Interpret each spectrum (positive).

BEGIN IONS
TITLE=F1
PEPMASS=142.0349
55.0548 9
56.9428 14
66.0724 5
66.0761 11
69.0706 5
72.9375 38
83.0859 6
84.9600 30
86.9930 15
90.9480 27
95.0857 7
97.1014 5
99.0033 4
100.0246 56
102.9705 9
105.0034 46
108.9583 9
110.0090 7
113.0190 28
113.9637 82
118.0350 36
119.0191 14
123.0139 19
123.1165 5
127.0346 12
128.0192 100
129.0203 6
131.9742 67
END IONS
Precursor loses C2H2O to 100.0246. RT 1044 s.

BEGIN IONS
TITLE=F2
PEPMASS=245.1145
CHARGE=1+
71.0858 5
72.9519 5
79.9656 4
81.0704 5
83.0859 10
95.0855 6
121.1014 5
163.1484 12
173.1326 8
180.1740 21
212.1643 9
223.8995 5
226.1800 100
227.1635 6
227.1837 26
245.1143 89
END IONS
Fragments with one fitting formula: 173.1326 C13H17+, 95.0855 C7H11+, 83.0859 C6H11+. RT 1045 s.

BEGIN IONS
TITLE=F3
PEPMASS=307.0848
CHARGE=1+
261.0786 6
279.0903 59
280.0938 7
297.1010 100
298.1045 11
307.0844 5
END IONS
Reads as metal adduct ion. Estimated probability 0.66. RT 1045 s.

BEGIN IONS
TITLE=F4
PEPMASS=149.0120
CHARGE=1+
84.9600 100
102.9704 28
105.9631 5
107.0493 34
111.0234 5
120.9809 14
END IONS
Probably not a sample metabolite as such: calcium adduct ion, CaC3H9O4+. Estimated probability 0.72. RT 1046 s.

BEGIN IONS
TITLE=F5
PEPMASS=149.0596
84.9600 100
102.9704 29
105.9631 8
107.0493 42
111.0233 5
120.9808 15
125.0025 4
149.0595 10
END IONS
The ion is C9H9O2+. Some main peaks are unassigned, so the spectrum may be mixed. RT 1046 s.

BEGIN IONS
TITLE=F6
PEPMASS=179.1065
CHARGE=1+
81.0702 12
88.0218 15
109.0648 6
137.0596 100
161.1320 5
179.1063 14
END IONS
Ion C11H15O2+, likely [M+H]+ of C11H14O2; structure open. Estimated probability 0.89. RT 1046 s.
Peak assignments: m/z 81.0702 C6H9+ loss of C5H6O2 | m/z 109.0648 C7H9O+ loss of C4H6O | m/z 137.0596 C8H9O2+ loss of C3H6 | m/z 179.1063 C11H15O2+ (precursor)

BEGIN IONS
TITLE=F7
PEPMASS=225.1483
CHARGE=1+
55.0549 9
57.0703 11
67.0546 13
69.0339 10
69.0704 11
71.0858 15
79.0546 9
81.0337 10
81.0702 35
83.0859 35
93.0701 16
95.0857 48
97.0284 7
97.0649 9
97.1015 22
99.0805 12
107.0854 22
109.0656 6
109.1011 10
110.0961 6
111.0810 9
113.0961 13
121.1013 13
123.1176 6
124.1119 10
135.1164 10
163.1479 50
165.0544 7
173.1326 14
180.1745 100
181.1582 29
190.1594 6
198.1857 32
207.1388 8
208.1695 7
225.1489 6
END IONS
The ion is C13H21O3+. Estimated probability 0.98. RT 1046 s.
Peak assignments: m/z 55.0549 C4H7+ | m/z 57.0703 C4H9+ | m/z 67.0546 C5H7+ | m/z 69.0339 C4H5O+ | m/z 69.0704 C5H9+ | m/z 71.0858 C5H11+ | m/z 79.0546 C6H7+ | m/z 81.0337 C5H5O+ | m/z 81.0702 C6H9+ | m/z 83.0859 C6H11+ | m/z 93.0701 C7H9+ | m/z 95.0857 C7H11+ | m/z 97.0284 C5H5O2+ | m/z 97.0649 C6H9O+ | m/z 97.1015 C7H13+ | m/z 99.0805 C6H11O+ | m/z 107.0854 C8H11+ | m/z 109.0656 C7H9O+ | m/z 109.1011 C8H13+ | m/z 111.0810 C7H11O+ | m/z 113.0961 C7H13O+ | m/z 121.1013 C9H13+ | m/z 123.1176 C9H15+ | m/z 135.1164 C10H15+ loss of C3H6O3 | m/z 163.1479 C12H19+ loss of CH2O3 | m/z 181.1582 C12H21O+ loss of CO2 | m/z 207.1388 C13H19O2+ loss of H2O | m/z 225.1489 C13H21O3+ (precursor)

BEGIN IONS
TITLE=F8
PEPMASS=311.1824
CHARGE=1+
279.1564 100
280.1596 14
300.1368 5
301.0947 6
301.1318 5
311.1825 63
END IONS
Best ion formula, uncertain: C15H28NaO5+. Estimated probability 0.72. RT 1047 s.
Peak assignments: m/z 279.1564 C14H24NaO4+ loss of CH4O | m/z 311.1825 C15H28NaO5+ (precursor)

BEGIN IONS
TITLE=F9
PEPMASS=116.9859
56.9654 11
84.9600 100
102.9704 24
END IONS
Reads as inorganic or metal-containing ion. Estimated probability 0.80. RT 1049 s.

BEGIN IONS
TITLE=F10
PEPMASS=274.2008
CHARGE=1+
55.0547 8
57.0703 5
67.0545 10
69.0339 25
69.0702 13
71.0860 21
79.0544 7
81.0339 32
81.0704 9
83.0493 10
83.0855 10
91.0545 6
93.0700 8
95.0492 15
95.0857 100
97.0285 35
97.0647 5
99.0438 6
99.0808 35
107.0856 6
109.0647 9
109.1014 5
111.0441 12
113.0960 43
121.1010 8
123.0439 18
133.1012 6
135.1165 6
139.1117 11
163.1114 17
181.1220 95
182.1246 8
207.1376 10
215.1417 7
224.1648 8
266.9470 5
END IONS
Ion C14H28NO4+, likely [M+NH4]+ of C14H24O4; structure open. Estimated probability 0.81. RT 1049 s.
Peak assignments: m/z 55.0547 C4H7+ | m/z 57.0703 C4H9+ | m/z 67.0545 C5H7+ | m/z 69.0339 C4H5O+ | m/z 69.0702 C5H9+ | m/z 71.0860 C5H11+ | m/z 79.0544 C6H7+ | m/z 81.0339 C5H5O+ | m/z 81.0704 C6H9+ | m/z 83.0493 C5H7O+ | m/z 83.0855 C6H11+ | m/z 91.0545 C7H7+ | m/z 93.0700 C7H9+ | m/z 95.0492 C6H7O+ | m/z 95.0857 C7H11+ | m/z 97.0285 C5H5O2+ | m/z 97.0647 C6H9O+ | m/z 99.0438 C5H7O2+ | m/z 99.0808 C6H11O+ | m/z 107.0856 C8H11+ | m/z 109.0647 C7H9O+ | m/z 109.1014 C8H13+ | m/z 111.0441 C6H7O2+ | m/z 113.0960 C7H13O+ | m/z 121.1010 C9H13+ | m/z 123.0439 C7H7O2+ | m/z 133.1012 C10H13+ | m/z 135.1165 C10H15+ | m/z 139.1117 C9H15O+ | m/z 163.1114 C11H15O+ | m/z 181.1220 C11H17O2+ loss of C3H11NO2 | m/z 207.1376 C13H19O2+ loss of CH9NO2 | m/z 224.1648 C13H22NO2+ loss of CH6O2

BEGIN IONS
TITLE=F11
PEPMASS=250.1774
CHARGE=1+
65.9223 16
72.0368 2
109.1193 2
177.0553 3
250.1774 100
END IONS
The ion is C13H25NNaO2+. This ion alone may not settle the call. RT 1050 s.

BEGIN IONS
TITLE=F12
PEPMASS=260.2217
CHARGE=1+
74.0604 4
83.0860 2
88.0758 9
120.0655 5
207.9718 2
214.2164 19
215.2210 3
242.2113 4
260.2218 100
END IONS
Ion C14H30NO3+, likely [M+H]+ of C14H29NO3; structure open. Class: Carboxylic acids and derivatives. Estimated probability 0.96. RT 1051 s.
Peak assignments: m/z 74.0604 C3H8NO+ | m/z 83.0860 C6H11+ | m/z 88.0758 C4H10NO+ | m/z 120.0655 C4H10NO3+ | m/z 214.2164 C13H28NO+ loss of CH2O2 | m/z 242.2113 C14H28NO2+ loss of H2O | m/z 260.2218 C14H30NO3+ (precursor)
Possible structures for C14H29NO3 [M+H]+ (probability): CCCCCCCCCCN(CCO)CC(=O)O (in silico), p=7% | CCCCCCCCCCNC(C(=O)O)C(C)O, p=4% | not listed, p=89%

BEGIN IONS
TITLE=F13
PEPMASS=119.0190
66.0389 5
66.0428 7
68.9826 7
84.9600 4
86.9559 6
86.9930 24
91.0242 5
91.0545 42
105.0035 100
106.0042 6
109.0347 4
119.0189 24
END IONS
Probably not a sample metabolite as such: magnesium adduct ion, MgC2H7O4+. Estimated probability 0.97. RT 1052 s.

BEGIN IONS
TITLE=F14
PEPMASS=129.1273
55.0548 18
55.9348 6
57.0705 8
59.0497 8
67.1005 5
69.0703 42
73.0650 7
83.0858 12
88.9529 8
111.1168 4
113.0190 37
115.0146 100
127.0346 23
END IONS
Ion C8H17O+, likely [M+H]+ of C8H16O; structure open. Some main peaks are unassigned, so the spectrum may be mixed. RT 1054 s.

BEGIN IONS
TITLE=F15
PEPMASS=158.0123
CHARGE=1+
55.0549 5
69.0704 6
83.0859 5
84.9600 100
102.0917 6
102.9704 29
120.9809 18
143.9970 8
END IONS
Probably not a sample metabolite as such: calcium adduct ion, CaC4H8NO3+. Estimated probability 0.67. RT 1054 s.

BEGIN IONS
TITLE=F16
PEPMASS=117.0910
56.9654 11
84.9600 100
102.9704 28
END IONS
Best ion formula, uncertain: C6H13O2+. Some main peaks are unassigned, so the spectrum may be mixed. RT 1054 s.

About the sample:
Sample origin: Pavona decussata
Instrument: ThermoTM Q-ExactiveTM mass spectrometer
Study design: Thermal stress bleaching of the coral Pavona decussata was modelled by heating aquarium water from 26 C to 35 C. Metabolite extracts were compared between groups by LC-MS.
Preparation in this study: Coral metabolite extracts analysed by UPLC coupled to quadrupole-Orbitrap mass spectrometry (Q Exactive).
Material: coral
Project: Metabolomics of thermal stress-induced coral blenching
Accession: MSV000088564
